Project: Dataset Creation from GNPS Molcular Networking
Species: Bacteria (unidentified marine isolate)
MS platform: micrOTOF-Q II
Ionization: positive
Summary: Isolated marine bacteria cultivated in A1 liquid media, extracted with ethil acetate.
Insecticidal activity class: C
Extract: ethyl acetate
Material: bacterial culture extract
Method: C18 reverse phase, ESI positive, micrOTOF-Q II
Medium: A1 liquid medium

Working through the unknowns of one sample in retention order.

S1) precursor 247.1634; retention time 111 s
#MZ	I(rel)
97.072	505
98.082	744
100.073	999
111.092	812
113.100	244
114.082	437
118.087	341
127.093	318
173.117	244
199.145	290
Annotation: Low-mass fragments fit 118.087 C5H12NO2+, 111.092 C6H11N2+.

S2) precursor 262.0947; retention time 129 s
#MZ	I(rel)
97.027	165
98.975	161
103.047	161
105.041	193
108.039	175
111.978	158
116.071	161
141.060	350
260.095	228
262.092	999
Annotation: Low-mass fragments fit 116.071 C5H10NO2+.

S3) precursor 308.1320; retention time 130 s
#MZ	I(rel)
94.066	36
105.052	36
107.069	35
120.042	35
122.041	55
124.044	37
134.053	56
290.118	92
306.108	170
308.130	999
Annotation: Losses from the precursor: H2O to 290.118, C8H13NO5 to 105.052. Low-mass fragments fit 107.069 C4H11O3+, 94.066 C6H8N+.
